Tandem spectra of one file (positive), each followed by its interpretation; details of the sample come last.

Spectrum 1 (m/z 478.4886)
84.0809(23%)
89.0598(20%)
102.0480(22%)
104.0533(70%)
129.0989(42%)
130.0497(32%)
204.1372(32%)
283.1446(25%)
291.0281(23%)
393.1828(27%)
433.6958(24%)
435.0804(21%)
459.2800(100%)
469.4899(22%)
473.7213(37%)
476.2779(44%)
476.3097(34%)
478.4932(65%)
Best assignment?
Small ions: 130.0497 C5H8NO3+, 89.0598 C4H9O2+, 84.0809 C5H10N+. Formula: undetermined. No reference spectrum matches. Eluted at 138 s.

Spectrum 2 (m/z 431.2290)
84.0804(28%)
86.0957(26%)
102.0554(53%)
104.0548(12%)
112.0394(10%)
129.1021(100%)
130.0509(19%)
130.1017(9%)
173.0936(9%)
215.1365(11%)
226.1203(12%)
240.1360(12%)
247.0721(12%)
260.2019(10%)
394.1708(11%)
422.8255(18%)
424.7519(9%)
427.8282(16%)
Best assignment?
Small ions: 129.1021 C6H13N2O+, 112.0394 C5H6NO2+, 102.0554 C4H8NO2+, 84.0804 C5H10N+. Formula: undetermined. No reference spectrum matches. Eluted at 139 s.

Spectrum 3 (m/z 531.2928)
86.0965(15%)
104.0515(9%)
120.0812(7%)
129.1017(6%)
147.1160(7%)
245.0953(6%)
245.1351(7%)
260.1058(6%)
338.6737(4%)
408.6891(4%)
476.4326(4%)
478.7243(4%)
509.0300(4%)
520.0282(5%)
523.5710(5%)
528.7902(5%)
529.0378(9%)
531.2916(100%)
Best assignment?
Small ions: 120.0812 C8H10N+, 86.0965 C5H12N+. Formula: undetermined. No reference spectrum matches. Eluted at 147 s.

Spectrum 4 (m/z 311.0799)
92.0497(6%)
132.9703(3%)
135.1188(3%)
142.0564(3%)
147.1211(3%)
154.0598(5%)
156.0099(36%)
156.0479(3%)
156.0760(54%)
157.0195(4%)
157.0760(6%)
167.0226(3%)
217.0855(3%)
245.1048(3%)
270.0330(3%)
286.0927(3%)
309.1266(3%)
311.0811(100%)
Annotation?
Tentatively Sulfadimethoxine, COc1cc(NS(=O)(=O)c2ccc(N)cc2)nc(OC)n1 or a related isomer (C12H14N4O4S, [M+H]+). A better scan would help confirm this. (p = 0.55). Eluted at 193 s.
Annotated peaks: 92.0497 C6H6N+; 132.9703 C2HN2O3S+; 156.0099 C4H4N4OS+•; 156.0479 C7H10NOS+; 156.0760 C6H10N3O2+; 157.0760 C10H9N2+; 311.0811 C12H15N4O4S+ precursor
Structure candidates for C12H14N4O4S [M+H]+, most likely first: 0.40 Sulfadimethoxine, COc1cc(NS(=O)(=O)c2ccc(N)cc2)nc(OC)n1; 0.10 Sulfadoxine, COc1ncnc(NS(=O)(=O)c2ccc(N)cc2)c1OC; 0.09 sulphamoprine, COc1cc(OC)nc(NS(=O)(=O)c2ccc(N)cc2)n1; 0.41 not listed

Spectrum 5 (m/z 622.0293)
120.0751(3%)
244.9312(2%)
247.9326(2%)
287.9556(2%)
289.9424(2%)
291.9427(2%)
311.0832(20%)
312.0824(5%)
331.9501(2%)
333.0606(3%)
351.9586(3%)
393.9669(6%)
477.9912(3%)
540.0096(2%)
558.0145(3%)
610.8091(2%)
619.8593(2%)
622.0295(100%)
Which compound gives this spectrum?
Formula: undetermined. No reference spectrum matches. Eluted at 196 s.

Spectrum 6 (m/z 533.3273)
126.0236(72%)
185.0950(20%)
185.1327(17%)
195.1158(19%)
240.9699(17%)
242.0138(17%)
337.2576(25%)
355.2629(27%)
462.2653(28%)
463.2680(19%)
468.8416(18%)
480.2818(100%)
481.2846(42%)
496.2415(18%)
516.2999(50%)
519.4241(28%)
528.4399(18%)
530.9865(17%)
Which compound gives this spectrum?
The ion is C26H49N2O7S+. A better scan would help confirm this. Eluted at 214 s.

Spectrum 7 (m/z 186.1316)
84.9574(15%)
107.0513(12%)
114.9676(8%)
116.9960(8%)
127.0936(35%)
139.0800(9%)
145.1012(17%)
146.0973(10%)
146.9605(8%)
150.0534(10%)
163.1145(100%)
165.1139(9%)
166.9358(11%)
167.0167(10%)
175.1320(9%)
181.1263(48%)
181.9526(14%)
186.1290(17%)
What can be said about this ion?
Formula: undetermined. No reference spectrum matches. Eluted at 244 s.

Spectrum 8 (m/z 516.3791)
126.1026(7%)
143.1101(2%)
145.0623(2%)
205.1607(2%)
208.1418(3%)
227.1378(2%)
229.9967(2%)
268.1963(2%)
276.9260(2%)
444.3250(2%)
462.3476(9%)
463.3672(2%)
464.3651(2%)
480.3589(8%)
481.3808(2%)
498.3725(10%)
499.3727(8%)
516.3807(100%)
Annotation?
Precursor loses 3 H2O to 462.3476. Small ions: 126.1026 C6H12N3+. Formula: undetermined. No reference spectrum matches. Eluted at 247 s.

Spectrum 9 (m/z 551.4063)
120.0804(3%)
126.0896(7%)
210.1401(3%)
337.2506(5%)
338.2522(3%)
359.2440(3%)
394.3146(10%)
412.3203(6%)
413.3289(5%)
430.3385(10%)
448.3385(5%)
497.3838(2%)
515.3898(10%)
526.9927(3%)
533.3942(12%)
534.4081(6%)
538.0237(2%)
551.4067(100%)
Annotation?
Best ion formula, uncertain: C31H55N2O6+. Eluted at 247 s.

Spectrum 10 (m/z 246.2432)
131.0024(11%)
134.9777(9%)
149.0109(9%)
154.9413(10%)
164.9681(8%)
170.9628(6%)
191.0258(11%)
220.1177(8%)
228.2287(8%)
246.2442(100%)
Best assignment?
Best ion formula, uncertain: C14H32NO2+. Eluted at 256 s.

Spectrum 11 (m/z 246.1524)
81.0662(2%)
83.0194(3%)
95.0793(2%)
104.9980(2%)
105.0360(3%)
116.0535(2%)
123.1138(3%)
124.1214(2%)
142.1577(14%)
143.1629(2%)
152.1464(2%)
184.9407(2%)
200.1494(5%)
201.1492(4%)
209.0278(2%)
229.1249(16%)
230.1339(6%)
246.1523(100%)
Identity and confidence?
Best ion formula, uncertain: C12H24NO2S+. Eluted at 266 s.

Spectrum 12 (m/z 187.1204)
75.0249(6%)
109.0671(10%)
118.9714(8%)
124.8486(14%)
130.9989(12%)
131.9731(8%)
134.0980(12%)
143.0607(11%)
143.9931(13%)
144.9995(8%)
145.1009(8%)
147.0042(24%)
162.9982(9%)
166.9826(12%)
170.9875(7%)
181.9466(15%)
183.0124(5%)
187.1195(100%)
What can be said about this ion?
Formula: undetermined. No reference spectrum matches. Eluted at 268 s.

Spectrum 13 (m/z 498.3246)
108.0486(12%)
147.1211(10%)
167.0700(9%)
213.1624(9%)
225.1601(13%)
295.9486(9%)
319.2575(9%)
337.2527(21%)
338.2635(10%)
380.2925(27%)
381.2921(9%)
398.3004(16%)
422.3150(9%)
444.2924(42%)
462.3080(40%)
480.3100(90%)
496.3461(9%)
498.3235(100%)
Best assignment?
Best ion formula, uncertain: C27H48NO5S+. Eluted at 269 s.

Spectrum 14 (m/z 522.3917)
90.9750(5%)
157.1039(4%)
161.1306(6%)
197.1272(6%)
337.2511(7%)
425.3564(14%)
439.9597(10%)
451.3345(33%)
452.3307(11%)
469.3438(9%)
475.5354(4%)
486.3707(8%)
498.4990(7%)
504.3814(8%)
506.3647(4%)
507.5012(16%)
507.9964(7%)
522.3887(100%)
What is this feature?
Precursor loses H2O to 504.3814, 2 H2O to 486.3707. Formula: undetermined. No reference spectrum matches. Eluted at 273 s.

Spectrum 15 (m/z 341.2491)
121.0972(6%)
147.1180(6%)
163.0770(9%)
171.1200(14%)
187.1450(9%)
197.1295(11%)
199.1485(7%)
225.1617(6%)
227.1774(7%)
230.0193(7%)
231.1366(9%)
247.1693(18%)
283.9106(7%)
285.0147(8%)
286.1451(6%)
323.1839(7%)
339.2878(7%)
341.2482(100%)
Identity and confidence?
Best ion formula, uncertain: C23H33O2+. A better scan would help confirm this. Eluted at 285 s.

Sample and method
Organism or sample type: Mus musculus
MS platform: Bruker impact HD (Q-TOF)
Preparation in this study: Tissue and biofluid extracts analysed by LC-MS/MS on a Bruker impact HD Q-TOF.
Sample: material: maternal small intestine; treatment: saline (vehicle control); time: embryonic day 17.5
Dataset: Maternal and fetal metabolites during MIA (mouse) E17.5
